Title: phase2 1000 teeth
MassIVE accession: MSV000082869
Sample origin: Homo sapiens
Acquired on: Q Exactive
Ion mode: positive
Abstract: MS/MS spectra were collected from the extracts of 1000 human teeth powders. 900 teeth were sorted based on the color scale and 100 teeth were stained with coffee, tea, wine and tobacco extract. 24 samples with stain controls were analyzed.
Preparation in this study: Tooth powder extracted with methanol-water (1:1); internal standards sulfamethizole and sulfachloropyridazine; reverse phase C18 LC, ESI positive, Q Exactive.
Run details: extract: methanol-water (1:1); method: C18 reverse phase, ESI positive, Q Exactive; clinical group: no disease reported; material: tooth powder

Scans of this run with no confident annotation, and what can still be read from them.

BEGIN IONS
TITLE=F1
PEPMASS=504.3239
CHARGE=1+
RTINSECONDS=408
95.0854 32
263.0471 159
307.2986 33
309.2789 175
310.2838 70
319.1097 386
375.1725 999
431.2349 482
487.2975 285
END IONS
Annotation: Tentative composition C29H47NO4P+.
Candidates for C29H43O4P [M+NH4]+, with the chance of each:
- CC(C)(C)c1cc2c(c(C(C)(C)C)c1)OP(=O)(O)Oc1c(cc(C(C)(C)C)cc1C(C)(C)C)C2 (47%)
- something else (53%)
Peaks:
- m/z 487.2975 C29H44O4P+ loss of NH3
- m/z 431.2349 C25H36O4P+ loss of C4H11N
- m/z 375.1725 C21H28O4P+ loss of C8H19N
- m/z 319.1097 C17H20O4P+ loss of C12H27N
- m/z 263.0471 C13H12O4P+

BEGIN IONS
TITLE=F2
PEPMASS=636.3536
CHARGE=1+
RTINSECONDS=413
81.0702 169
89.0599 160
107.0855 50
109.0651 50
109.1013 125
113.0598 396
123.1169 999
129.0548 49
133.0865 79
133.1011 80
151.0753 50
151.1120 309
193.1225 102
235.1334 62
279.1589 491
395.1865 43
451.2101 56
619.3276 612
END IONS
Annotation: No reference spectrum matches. Ranked ion formulas (unconfirmed): C37H50NO8+ 0.68. If right, neutral C37H46O8, [M+NH4]+. Under C37H50NO8+: fragment formulas: 619.3276 C37H47O8+, 451.2101 C27H31O6+, 395.1865 C24H27O5+, 279.1589 C16H23O4+, 235.1334 C14H19O3+, 193.1225 C12H17O2+, 151.1120 C10H15O+, 151.0753 C9H11O2+, 133.1011 C10H13+, 129.0548 C6H9O3+, 123.1169 C9H15+, 113.0598 C6H9O2+, 109.1013 C8H13+, 109.0651 C7H9O+, 107.0855 C8H11+, 81.0702 C6H9+. Losses from the precursor: NH3 to 619.3276.

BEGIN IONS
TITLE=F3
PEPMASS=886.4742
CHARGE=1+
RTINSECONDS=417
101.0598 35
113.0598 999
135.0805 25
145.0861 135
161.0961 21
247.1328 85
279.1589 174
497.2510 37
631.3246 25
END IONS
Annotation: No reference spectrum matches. No confident formula. By mass alone: 145.0861 C7H13O3+, 113.0598 C6H9O2+.

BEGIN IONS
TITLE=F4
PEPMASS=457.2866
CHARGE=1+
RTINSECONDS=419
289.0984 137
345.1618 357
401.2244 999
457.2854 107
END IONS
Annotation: C28H42O3P+; most likely C28H41O3P as [M+H]+. No structure assigned.
Candidates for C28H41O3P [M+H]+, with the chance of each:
- CC(C)(C)c1cc(C(C)(C)C)c2op(O)oc3c(C(C)(C)C)cc(C(C)(C)C)cc3c2c1 (27%)
- something else (73%)
Peaks:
- m/z 457.2854 C28H42O3P+ precursor
- m/z 401.2244 C24H34O3P+ loss of C4H8
- m/z 345.1618 C20H26O3P+ loss of C8H16
- m/z 289.0984 C16H18O3P+ loss of C12H24

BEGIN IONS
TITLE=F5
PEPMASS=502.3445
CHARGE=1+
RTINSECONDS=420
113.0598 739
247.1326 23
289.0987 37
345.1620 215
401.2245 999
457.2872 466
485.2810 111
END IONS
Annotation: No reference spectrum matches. Ranked ion formulas (unconfirmed): C30H49NO3P+ 0.20. Losses from the precursor: C2H7N to 457.2872. By mass alone: 113.0598 C6H9O2+.

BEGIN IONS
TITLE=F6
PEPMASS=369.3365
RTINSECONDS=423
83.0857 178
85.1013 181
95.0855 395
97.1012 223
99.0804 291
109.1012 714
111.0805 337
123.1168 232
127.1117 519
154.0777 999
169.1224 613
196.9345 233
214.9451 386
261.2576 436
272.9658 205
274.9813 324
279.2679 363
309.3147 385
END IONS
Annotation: Tentative composition C23H45O3+.
Peaks:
- m/z 309.3147 C21H41O+ loss of C2H4O2
- m/z 279.2679 C19H35O+ loss of C4H10O2
- m/z 169.1224 C10H17O2+
- m/z 127.1117 C8H15O+
- m/z 123.1168 C9H15+
- m/z 111.0805 C7H11O+
- m/z 109.1012 C8H13+
- m/z 99.0804 C6H11O+
- m/z 97.1012 C7H13+
- m/z 95.0855 C7H11+
- m/z 85.1013 C6H13+
- m/z 83.0857 C6H11+

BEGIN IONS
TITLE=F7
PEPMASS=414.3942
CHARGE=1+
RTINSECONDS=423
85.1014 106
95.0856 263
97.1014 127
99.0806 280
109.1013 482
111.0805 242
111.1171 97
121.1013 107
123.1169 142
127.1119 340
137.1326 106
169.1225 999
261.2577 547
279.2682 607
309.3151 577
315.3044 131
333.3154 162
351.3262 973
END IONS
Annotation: C25H52NO3+; most likely C25H48O3 as [M+NH4]+. No structure assigned.
Peaks:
- m/z 351.3262 C23H43O2+ loss of C2H9NO
- m/z 333.3154 C23H41O+ loss of C2H11NO2
- m/z 315.3044 C23H39+ loss of C2H13NO3
- m/z 309.3151 C21H41O+ loss of C4H11NO2
- m/z 169.1225 C10H17O2+
- m/z 137.1326 C10H17+
- m/z 127.1119 C8H15O+
- m/z 123.1169 C9H15+
- m/z 121.1013 C9H13+
- m/z 111.1171 C8H15+
- m/z 111.0805 C7H11O+
- m/z 109.1013 C8H13+
- m/z 99.0806 C6H11O+
- m/z 97.1014 C7H13+
- m/z 95.0856 C7H11+
- m/z 85.1014 C6H13+

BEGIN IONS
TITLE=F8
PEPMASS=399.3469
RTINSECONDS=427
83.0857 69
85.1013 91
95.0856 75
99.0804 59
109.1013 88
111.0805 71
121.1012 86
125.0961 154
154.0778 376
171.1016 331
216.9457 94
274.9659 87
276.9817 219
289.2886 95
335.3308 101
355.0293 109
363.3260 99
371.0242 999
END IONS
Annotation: C24H47O4+; most likely C24H46O4 as [M+H]+. No structure assigned.

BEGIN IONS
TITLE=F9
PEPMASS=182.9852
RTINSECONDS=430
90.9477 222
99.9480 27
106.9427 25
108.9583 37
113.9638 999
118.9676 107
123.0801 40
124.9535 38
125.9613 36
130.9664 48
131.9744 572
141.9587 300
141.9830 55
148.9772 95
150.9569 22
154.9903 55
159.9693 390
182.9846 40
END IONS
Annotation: Reads as inorganic or metal-containing ion.

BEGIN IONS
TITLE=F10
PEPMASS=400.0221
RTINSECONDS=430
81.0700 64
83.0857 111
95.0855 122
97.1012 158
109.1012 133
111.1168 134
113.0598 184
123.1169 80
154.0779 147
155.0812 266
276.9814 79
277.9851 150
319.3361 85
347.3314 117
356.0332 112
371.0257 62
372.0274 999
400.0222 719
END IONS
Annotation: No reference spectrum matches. No confident formula. Losses from the precursor: CO to 372.0274, CO2 to 356.0332. By mass alone: 123.1169 C9H15+, 113.0598 C6H9O2+, 111.1168 C8H15+, 109.1012 C8H13+, 97.1012 C7H13+, 95.0855 C7H11+, 83.0857 C6H11+, 81.0700 C6H9+.

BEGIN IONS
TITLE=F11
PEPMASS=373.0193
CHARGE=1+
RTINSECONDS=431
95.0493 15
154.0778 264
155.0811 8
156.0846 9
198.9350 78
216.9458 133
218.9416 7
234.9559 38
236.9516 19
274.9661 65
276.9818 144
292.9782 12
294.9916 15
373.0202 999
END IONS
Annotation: Reads as inorganic or metal-containing ion.

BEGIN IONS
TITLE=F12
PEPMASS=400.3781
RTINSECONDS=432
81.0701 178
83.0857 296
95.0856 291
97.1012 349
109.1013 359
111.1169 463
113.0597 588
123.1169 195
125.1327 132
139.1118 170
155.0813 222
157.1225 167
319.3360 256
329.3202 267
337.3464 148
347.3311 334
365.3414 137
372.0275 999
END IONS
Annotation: C24H50NO3+; most likely C24H46O3 as [M+NH4]+. No structure assigned.
Peaks:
- m/z 365.3414 C24H45O2+ loss of H2O + NH3
- m/z 347.3311 C24H43O+ loss of 2 H2O + NH3
- m/z 337.3464 C23H45O+ loss of CH5NO2
- m/z 329.3202 C24H41+ loss of H9NO3
- m/z 319.3360 C23H43+ loss of CH7NO3
- m/z 157.1225 C9H17O2+
- m/z 139.1118 C9H15O+
- m/z 125.1327 C9H17+
- m/z 123.1169 C9H15+
- m/z 113.0597 C6H9O2+
- m/z 111.1169 C8H15+
- m/z 109.1013 C8H13+
- m/z 97.1012 C7H13+
- m/z 95.0856 C7H11+
- m/z 83.0857 C6H11+
- m/z 81.0701 C6H9+

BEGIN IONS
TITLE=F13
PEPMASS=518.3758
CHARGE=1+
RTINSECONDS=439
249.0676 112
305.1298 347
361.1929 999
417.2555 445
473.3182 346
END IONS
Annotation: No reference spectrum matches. Ranked ion formulas (unconfirmed): C31H53NO3P+ 0.23. Losses from the precursor: C2H7N to 473.3182.

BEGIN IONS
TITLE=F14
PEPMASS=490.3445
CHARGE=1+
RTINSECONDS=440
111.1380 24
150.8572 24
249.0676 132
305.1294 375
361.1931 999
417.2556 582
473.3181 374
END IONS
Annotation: Tentative composition C29H49NO3P+. Likely class: Benzene and substituted derivatives.
Candidates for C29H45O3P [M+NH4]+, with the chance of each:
- bis(2,4-ditert-butylphenyl) methyl phosphite, COP(Oc1ccc(C(C)(C)C)cc1C(C)(C)C)Oc1ccc(C(C)(C)C)cc1C(C)(C)C (30%)
- CC(C)(C)c1ccc(OP(C)(=O)Oc2ccc(C(C)(C)C)cc2C(C)(C)C)c(C(C)(C)C)c1 (11%)
- something else (59%)
Peaks:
- m/z 473.3181 C29H46O3P+ loss of NH3
- m/z 417.2556 C25H38O3P+ loss of C4H11N
- m/z 361.1931 C21H30O3P+ loss of C8H19N
- m/z 305.1294 C17H22O3P+ loss of C12H27N
- m/z 249.0676 C13H14O3P+

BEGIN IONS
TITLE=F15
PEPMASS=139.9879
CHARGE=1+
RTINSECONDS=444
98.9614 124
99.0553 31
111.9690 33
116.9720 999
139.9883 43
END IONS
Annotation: Reads as inorganic or metal-containing ion. This scan alone may not settle the call.

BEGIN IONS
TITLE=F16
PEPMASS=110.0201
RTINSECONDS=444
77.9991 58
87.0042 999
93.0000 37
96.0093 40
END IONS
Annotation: Likely magnesium adduct ion: MgC2H4N3O+. This scan alone may not settle the call.

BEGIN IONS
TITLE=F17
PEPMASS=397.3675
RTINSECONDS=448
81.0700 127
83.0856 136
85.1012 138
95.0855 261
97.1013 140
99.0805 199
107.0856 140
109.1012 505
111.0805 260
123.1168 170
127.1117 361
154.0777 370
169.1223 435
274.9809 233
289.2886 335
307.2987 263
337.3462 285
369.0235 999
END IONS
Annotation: Ion formula C25H49O3+; adduct and structure open.
Peaks:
- m/z 337.3462 C23H45O+ loss of C2H4O2
- m/z 307.2987 C21H39O+ loss of C4H10O2
- m/z 169.1223 C10H17O2+
- m/z 127.1117 C8H15O+
- m/z 123.1168 C9H15+
- m/z 111.0805 C7H11O+
- m/z 109.1012 C8H13+
- m/z 107.0856 C8H11+
- m/z 99.0805 C6H11O+
- m/z 97.1013 C7H13+
- m/z 95.0855 C7H11+
- m/z 85.1012 C6H13+
- m/z 83.0856 C6H11+
- m/z 81.0700 C6H9+

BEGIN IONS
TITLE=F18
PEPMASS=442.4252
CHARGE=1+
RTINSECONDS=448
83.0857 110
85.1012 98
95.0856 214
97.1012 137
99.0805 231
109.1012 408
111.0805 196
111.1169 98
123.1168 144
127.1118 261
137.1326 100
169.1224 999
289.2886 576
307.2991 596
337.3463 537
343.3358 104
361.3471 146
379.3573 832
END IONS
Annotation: C27H56NO3+; most likely C27H52O3 as [M+NH4]+. No structure assigned.
Peaks:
- m/z 379.3573 C25H47O2+ loss of C2H9NO
- m/z 361.3471 C25H45O+ loss of C2H11NO2
- m/z 343.3358 C25H43+ loss of C2H13NO3
- m/z 337.3463 C23H45O+ loss of C4H11NO2
- m/z 169.1224 C10H17O2+
- m/z 137.1326 C10H17+
- m/z 127.1118 C8H15O+
- m/z 123.1168 C9H15+
- m/z 111.1169 C8H15+
- m/z 111.0805 C7H11O+
- m/z 109.1012 C8H13+
- m/z 99.0805 C6H11O+
- m/z 97.1012 C7H13+
- m/z 95.0856 C7H11+
- m/z 85.1012 C6H13+
- m/z 83.0857 C6H11+

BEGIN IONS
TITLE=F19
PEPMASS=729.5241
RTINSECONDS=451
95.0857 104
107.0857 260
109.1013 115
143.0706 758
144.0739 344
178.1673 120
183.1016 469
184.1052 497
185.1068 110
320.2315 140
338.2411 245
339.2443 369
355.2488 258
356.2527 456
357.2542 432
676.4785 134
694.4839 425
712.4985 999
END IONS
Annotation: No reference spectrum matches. No confident formula. Losses from the precursor: NH3 to 712.4985. By mass alone: 143.0706 C7H11O3+, 109.1013 C8H13+, 107.0857 C8H11+, 95.0857 C7H11+.

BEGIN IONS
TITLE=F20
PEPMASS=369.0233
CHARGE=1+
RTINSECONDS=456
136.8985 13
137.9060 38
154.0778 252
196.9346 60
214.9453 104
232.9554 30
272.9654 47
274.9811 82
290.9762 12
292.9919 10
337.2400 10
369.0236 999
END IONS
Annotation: Reads as inorganic or metal-containing ion.

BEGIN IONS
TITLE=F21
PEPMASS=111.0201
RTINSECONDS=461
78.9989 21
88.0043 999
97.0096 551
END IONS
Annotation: Tentative composition C2H8O3P+. This scan alone may not settle the call. Some main peaks are unassigned, so the spectrum may be mixed.

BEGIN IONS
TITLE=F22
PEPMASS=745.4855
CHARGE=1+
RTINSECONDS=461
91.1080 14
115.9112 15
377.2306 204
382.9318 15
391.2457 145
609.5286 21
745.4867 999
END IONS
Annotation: Tentative composition C41H70NaO10+.
Candidates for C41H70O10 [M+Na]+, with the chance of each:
- COCC1CC(CC(O)CCC(C)C=C(C)C(=O)O)OC2(OC(C)(C3CCC(C)(C4OC(C5OC(CO)C(C)CC5C)CC4C)O3)CC2C)C1C (in silico) (9%)
- Nigericin, (28S)-, COC1CC(CC2CCC(C)C(C(C)C(C)=O)O2)OC2(OC(C)(C3CCC(C)(C4OC(C5OC(O)(CO)C(C)CC5C)CC4C)O3)CC2C)C1C (5%)
- something else (86%)
Peaks:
- m/z 745.4867 C41H70NaO10+ precursor
- m/z 391.2457 C21H36NaO5+

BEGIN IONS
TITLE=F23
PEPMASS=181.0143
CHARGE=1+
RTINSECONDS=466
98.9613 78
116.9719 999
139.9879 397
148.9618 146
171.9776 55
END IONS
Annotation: Reads as inorganic or metal-containing ion.

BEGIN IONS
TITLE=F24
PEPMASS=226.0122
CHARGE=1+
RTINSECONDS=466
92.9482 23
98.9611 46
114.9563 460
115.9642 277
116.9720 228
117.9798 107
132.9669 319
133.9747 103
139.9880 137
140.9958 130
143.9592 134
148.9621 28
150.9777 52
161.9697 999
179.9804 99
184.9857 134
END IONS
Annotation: Reads as inorganic or metal-containing ion.

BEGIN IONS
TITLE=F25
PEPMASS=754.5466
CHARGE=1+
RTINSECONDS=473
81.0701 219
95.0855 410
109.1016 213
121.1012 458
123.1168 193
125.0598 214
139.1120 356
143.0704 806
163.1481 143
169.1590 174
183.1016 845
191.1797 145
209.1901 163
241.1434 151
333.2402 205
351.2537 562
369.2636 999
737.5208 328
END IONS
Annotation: Tentative composition C42H76NO10+.
Peaks:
- m/z 737.5208 C42H73O10+ loss of NH3
- m/z 369.2636 C21H37O5+
- m/z 351.2537 C21H35O4+
- m/z 241.1434 C13H21O4+
- m/z 209.1901 C14H25O+
- m/z 191.1797 C14H23+
- m/z 183.1016 C10H15O3+
- m/z 169.1590 C11H21O+
- m/z 163.1481 C12H19+
- m/z 143.0704 C7H11O3+
- m/z 139.1120 C9H15O+
- m/z 125.0598 C7H9O2+
- m/z 123.1168 C9H15+
- m/z 121.1012 C9H13+
- m/z 109.1016 C8H13+
- m/z 95.0855 C7H11+
- m/z 81.0701 C6H9+
